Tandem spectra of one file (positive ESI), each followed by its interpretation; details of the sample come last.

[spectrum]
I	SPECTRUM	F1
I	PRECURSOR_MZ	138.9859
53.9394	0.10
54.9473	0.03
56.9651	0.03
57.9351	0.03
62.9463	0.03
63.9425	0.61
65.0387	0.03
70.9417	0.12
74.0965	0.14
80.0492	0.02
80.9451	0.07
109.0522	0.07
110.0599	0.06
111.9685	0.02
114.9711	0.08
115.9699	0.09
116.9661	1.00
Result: Reads as inorganic or metal-containing ion. Estimated probability 0.80. RT = 23 s

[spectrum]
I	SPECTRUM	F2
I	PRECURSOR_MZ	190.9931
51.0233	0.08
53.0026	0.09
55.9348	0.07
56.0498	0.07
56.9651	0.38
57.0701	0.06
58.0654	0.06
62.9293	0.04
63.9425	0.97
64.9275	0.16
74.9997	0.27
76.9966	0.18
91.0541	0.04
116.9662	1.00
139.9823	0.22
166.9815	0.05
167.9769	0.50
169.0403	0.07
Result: Reads as inorganic or metal-containing ion. Estimated probability 0.65. RT = 45 s

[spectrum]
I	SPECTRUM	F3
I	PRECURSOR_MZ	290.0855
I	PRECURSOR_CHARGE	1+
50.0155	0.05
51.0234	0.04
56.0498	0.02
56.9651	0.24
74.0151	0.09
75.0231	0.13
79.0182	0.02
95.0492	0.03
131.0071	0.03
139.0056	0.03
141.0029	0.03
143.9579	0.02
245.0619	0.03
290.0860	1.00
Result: By mass alone: 95.0492 C6H7O+, 79.0182 C5H3O+, 56.0498 C3H6N+, 51.0234 C4H3+. No formula scored well. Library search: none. RT = 119 s

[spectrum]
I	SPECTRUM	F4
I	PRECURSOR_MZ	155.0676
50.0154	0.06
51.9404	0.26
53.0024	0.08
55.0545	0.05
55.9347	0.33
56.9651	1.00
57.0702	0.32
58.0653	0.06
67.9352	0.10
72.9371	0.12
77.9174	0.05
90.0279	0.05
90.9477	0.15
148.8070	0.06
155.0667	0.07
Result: By mass alone: 57.0702 C4H9+, 55.0545 C4H7+. No formula scored well. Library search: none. RT = 129 s

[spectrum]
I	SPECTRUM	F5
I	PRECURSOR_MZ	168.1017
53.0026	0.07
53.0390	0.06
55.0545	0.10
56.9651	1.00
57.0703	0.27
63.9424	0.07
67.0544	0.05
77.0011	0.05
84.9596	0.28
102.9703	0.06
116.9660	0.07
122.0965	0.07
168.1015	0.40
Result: Best ion formula, uncertain: C9H14NO2+. Much of the strong signal is not assigned to this ion. RT = 134 s

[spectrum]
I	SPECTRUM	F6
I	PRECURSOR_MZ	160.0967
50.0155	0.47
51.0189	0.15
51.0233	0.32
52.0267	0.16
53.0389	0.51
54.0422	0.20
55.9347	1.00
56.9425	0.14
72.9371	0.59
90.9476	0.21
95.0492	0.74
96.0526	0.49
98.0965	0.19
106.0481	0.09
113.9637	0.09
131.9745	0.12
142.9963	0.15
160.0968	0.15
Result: Likely formula C7H13NO3 ([M+H]+, ion C7H14NO3+). Much of the strong signal is not assigned to this ion. RT = 151 s

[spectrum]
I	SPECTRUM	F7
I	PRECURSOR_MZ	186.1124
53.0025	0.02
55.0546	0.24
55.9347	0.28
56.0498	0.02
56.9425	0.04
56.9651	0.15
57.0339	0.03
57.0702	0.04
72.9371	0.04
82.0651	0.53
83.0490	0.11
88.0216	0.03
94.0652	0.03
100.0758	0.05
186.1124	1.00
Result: By mass alone: 100.0758 C5H10NO+, 94.0652 C6H8N+, 83.0490 C5H7O+, 82.0651 C5H8N+, 57.0702 C4H9+, 57.0339 C3H5O+, 55.0546 C4H7+. No formula scored well. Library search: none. RT = 163 s

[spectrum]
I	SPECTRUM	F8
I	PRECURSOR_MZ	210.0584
50.0155	0.65 <C4H2+•>
51.0233	0.91 <C4H3+>
53.0026	0.20 <C3HO+>
53.0389	0.58 <C4H5+>
55.9347	0.18
56.9651	1.00
57.0702	0.36 <C4H9+>
63.9426	0.11
67.0543	0.09 <C5H7+>
68.0497	0.09 <C4H6N+>
69.0575	0.11
95.0492	1.00 <C6H7O+>
97.0077	0.11
105.0444	0.11
116.9663	0.11
141.0005	0.48 <C6H5O2S+ (C4H7N lost)>
203.9387	0.10
210.0586	0.29 <precursor>
Result: Best ion formula, uncertain: C10H12NO2S+. Another ion of the same compound would help confirm this. Estimated probability 0.85. RT = 175 s

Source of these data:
Sample origin: Homo sapiens
MS platform: Q Exactive
Clinical group: first episode psychosis
Material: plasma
Study: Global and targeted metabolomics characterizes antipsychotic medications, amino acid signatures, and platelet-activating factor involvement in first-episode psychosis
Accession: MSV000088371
